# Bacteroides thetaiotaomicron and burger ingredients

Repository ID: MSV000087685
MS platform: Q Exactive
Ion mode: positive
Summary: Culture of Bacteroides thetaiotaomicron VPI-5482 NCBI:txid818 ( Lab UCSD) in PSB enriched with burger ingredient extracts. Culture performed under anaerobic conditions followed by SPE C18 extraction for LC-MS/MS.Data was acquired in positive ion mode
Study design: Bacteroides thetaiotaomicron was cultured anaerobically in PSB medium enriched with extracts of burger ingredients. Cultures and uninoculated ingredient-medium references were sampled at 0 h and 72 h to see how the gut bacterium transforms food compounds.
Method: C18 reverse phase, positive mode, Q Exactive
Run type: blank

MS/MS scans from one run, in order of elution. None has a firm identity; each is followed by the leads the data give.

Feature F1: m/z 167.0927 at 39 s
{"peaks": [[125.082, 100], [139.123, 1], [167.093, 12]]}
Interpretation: Likely formula C7H10N4O ([M+H]+, ion C7H11N4O+).
Assigned peaks: m/z 167.093 C7H11N4O+ precursor; m/z 125.082 C5H9N4+
Structure candidates for C7H10N4O [M+H]+, most likely first: CC(=O)Nc1nnc(C)c(C)n1 (in silico), p=10%; CC(=O)Nc1ncc(C)c(N)n1 (in silico), p=6%; not listed, p=84%

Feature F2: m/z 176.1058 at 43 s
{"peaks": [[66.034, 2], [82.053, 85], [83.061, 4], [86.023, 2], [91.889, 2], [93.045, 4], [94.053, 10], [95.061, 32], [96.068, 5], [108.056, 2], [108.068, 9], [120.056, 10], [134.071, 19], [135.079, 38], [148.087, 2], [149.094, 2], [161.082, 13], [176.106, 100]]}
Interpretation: Fragments with one fitting formula: 161.082 C8H9N4+, 134.071 C7H8N3+, 120.056 C6H6N3+.

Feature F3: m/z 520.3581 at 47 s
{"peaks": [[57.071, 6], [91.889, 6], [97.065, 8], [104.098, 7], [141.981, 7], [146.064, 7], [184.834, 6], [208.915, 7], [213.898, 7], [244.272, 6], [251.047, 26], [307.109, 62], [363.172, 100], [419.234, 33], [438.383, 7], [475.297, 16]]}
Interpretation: Tentatively bis(2,4-ditert-butylphenyl) ethyl phosphate, CCOP(=O)(Oc1ccc(C(C)(C)C)cc1C(C)(C)C)Oc1ccc(C(C)(C)C)cc1C(C)(C)C (C30H47O4P, [M+NH4]+).
Assigned peaks: m/z 475.297 C28H44O4P+; m/z 419.234 C24H36O4P+; m/z 363.172 C20H28O4P+; m/z 307.109 C16H20O4P+; m/z 251.047 C12H12O4P+; m/z 97.065 C6H9O+; m/z 57.071 C4H9+
Structure candidates for C30H47O4P [M+NH4]+, most likely first: bis(2,4-ditert-butylphenyl) ethyl phosphate, CCOP(=O)(Oc1ccc(C(C)(C)C)cc1C(C)(C)C)Oc1ccc(C(C)(C)C)cc1C(C)(C)C, p=62%; not listed, p=38%

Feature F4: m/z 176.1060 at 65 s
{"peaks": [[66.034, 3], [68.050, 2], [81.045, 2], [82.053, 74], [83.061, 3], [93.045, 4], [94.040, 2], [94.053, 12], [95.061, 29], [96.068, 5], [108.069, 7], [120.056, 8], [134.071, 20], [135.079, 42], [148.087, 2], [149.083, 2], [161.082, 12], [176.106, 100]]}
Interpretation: Fragments with one fitting formula: 161.082 C8H9N4+, 134.071 C7H8N3+, 120.056 C6H6N3+.

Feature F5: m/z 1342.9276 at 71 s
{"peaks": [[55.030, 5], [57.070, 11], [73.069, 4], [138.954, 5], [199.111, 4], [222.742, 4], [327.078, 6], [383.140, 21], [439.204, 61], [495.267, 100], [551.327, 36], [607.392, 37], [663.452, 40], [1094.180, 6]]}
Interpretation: Likely Tris(2,4-di-tert-butylphenyl)phosphate, CC(C)(C)c1ccc(OP(=O)(Oc2ccc(C(C)(C)C)cc2C(C)(C)C)Oc2ccc(C(C)(C)C)cc2C(C)(C)C)c(C(C)(C)C)c1 (C42H63O4P, [2M+NH4]+). This ion alone may not settle the call.
Assigned peaks: m/z 495.267 C30H40O4P+; m/z 439.204 C26H32O4P+; m/z 327.078 C18H16O4P+; m/z 57.070 C4H9+ (piece *C(C)(C)C)

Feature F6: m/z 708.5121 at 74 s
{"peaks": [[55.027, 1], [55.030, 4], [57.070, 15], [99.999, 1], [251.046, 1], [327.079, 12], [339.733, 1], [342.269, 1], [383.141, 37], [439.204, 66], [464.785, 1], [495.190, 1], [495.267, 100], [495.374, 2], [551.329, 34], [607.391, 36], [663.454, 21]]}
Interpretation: Mass differences fit C2H7N to 663.454. Fragments with one fitting formula: 57.070 C4H9+. Formula candidates: C44H71NO4P+ (85% of fragment height).

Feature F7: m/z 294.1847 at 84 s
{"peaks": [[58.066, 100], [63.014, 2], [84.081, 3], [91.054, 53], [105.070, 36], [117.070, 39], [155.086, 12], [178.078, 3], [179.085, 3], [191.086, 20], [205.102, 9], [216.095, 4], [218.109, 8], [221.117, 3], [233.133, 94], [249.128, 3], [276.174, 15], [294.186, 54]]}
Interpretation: Tentatively Amitriptylinoxide, C[N+](C)([O-])CCC=C1c2ccccc2CCc2ccccc21 (C20H23NO, [M+H]+).
Assigned peaks: m/z 294.186 C20H24NO+ precursor; m/z 276.174 C20H22N+; m/z 233.133 C18H17+; m/z 205.102 C16H13+; m/z 191.086 C15H11+; m/z 155.086 C12H11+; m/z 117.070 C9H9+; m/z 105.070 C8H9+; m/z 91.054 C7H7+; m/z 58.066 C3H8N+
Structure candidates for C20H23NO [M+H]+, most likely first: Amitriptylinoxide, C[N+](C)([O-])CCC=C1c2ccccc2CCc2ccccc21, p=57%; C[N+](C)([O-])CCCC12CC(c3ccccc31)c1ccccc12, p=7%; not listed, p=36%

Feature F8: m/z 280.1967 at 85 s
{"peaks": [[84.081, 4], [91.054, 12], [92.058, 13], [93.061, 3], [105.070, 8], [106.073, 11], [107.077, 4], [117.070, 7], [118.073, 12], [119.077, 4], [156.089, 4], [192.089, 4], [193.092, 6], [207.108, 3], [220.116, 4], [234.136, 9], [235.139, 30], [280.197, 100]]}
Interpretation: Mass differences fit C2H7N to 235.139.

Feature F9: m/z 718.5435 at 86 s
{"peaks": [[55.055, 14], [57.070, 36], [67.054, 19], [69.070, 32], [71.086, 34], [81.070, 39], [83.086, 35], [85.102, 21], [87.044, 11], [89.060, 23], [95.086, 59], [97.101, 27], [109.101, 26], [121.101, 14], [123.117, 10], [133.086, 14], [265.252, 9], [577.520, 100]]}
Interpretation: Fragments with one fitting formula: 133.086 C6H13O3+, 123.117 C9H15+, 121.101 C9H13+, 109.101 C8H13+, 97.101 C7H13+, 95.086 C7H11+, 89.060 C4H9O2+, 87.044 C4H7O2+, 85.102 C6H13+, 83.086 C6H11+, 81.070 C6H9+, 71.086 C5H11+, 69.070 C5H9+, 67.054 C5H7+, 57.070 C4H9+, 55.055 C4H7+. Possible markers: 89.060 (polyethylene glycol unit).

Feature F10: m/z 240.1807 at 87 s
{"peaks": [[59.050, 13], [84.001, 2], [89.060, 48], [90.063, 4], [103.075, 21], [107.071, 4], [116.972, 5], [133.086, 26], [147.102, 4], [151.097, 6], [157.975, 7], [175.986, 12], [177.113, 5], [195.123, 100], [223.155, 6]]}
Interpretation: Likely 3,6,9,12-Tetraoxatetradecan-1-ol, CCOCCOCCOCCOCCO (C10H22O5, [M+NH4]+).
Assigned peaks: m/z 223.155 C10H23O5+; m/z 195.123 C8H19O5+; m/z 177.113 C8H17O4+; m/z 151.097 C6H15O4+ (piece *OCCOCCOCCO); m/z 107.071 C4H11O3+ (piece *OCCOCCO); m/z 103.075 C5H11O2+ (piece *COCCOCC); m/z 89.060 C4H9O2+; m/z 59.050 C3H7O+
Structure candidates for C10H22O5 [M+NH4]+, most likely first: 3,6,9,12-Tetraoxatetradecan-1-ol, CCOCCOCCOCCOCCO, p=71%; not listed, p=29%

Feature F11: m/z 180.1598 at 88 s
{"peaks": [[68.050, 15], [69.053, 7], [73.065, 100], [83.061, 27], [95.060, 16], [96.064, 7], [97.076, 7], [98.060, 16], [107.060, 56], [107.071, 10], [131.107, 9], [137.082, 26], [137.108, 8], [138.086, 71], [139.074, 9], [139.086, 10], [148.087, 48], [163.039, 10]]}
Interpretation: Fragments with one fitting formula: 107.071 C4H11O3+.

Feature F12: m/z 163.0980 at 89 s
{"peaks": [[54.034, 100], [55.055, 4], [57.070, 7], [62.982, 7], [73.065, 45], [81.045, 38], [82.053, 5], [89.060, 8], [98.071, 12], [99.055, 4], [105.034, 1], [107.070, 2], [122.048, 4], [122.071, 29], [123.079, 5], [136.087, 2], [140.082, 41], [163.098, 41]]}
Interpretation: Likely formula C8H10N4 ([M+H]+, ion C8H11N4+).
Assigned peaks: m/z 163.098 C8H11N4+ precursor; m/z 122.071 C6H8N3+; m/z 98.071 C4H8N3+; m/z 81.045 C4H5N2+; m/z 57.070 C4H9+; m/z 54.034 C3H4N+

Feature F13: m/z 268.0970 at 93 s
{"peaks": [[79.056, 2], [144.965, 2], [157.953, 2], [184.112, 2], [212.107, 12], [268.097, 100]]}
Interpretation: Ion formula C16H14NO3+; adduct and structure open.
Assigned peaks: m/z 268.097 C16H14NO3+ precursor; m/z 212.107 C14H14NO+; m/z 184.112 C13H14N+
Structure candidates, most likely first: Coumarin 343, O=C(O)c1cc2cc3c4c(c2oc1=O)CCCN4CCC3 as [M+H-H2O]+, p=30%; 1-(4-methoxyphenyl)-4-phenylazetidine-2,3-dione, COc1ccc(N2C(=O)C(=O)C2c2ccccc2)cc1 as [M+H]+, p=4%; 4-methoxy-2-(2-methylphenyl)-1-oxidoindol-1-ium-3-one, COc1cccc2c1C(=O)C(c1ccccc1C)=[N+]2[O-] as [M+H]+, p=3%; not listed, p=63%

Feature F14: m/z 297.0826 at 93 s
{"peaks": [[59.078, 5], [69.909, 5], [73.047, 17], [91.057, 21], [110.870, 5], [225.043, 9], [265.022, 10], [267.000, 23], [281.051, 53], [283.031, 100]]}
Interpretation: Reads as iron adduct ion (FeC10H25O4S+).

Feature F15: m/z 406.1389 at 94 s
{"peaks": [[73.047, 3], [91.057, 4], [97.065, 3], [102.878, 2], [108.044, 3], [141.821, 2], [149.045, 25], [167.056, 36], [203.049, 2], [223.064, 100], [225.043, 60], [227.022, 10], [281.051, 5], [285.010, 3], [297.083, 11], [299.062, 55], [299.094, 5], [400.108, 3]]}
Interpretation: Likely siloxane background ion.

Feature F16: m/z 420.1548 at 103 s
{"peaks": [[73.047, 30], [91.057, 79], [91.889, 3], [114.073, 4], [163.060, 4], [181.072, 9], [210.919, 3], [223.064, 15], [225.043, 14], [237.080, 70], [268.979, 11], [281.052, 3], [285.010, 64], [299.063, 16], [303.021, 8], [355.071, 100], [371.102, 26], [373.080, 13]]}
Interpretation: Likely siloxane background ion.

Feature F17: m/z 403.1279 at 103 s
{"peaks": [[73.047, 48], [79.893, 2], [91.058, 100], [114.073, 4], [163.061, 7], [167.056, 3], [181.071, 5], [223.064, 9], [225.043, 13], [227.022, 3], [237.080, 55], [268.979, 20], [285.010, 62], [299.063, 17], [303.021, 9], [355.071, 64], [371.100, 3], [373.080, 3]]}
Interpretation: Likely siloxane background ion.

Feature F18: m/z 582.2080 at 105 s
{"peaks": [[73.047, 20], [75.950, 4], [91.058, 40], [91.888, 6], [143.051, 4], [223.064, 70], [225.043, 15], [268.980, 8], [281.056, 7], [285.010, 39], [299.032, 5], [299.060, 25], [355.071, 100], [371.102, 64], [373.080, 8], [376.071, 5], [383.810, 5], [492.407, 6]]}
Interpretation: Likely siloxane background ion.

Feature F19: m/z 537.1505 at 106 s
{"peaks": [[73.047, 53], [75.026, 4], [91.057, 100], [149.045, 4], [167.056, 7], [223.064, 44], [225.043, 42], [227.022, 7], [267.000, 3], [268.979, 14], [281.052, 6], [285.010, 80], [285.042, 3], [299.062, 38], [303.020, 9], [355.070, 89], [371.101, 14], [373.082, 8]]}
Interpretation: Likely siloxane background ion.

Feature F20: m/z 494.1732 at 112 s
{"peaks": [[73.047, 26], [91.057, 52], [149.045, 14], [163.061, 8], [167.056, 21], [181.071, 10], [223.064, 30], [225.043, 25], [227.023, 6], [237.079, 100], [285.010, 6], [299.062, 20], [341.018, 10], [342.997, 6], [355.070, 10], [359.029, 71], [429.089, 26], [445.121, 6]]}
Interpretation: Likely siloxane background ion.

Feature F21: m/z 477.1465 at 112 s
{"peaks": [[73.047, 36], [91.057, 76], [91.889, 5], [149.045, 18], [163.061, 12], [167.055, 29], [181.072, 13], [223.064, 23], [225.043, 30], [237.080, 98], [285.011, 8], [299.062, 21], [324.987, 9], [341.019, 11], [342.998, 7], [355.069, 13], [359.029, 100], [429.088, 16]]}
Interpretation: Likely siloxane background ion.

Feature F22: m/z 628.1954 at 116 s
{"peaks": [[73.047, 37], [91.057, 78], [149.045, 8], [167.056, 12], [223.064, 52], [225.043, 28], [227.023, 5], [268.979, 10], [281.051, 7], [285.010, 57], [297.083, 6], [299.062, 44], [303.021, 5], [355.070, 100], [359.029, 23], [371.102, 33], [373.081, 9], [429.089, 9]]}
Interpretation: Likely siloxane background ion.

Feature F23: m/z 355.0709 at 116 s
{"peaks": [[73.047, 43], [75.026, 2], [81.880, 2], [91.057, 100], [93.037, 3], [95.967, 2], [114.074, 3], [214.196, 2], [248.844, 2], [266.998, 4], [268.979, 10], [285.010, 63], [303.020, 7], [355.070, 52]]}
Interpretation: Likely siloxane background ion.

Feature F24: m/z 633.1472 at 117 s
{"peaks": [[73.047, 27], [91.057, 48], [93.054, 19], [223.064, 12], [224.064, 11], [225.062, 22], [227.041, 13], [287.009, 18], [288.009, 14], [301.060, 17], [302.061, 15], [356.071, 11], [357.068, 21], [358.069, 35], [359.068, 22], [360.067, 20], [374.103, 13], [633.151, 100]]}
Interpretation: Fragments with one fitting formula: 93.054 C3H9O3+.

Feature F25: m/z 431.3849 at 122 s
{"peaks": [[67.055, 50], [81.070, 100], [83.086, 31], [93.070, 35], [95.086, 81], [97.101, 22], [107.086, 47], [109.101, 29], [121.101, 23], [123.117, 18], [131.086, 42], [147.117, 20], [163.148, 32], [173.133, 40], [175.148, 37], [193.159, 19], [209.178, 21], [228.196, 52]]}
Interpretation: Formula candidates: C24H51N2O4+ (95% of fragment height). If C24H51N2O4+: assigned ions: 228.196 C13H26NO2+, 193.159 C13H21O+, 175.148 C13H19+, 173.133 C13H17+, 163.148 C12H19+, 147.117 C11H15+, 131.086 C10H11+, 123.117 C9H15+, 121.101 C9H13+, 109.101 C8H13+, 107.086 C8H11+, 97.101 C7H13+, 95.086 C7H11+, 93.070 C7H9+, 83.086 C6H11+, 81.070 C6H9+, 67.055 C5H7+.
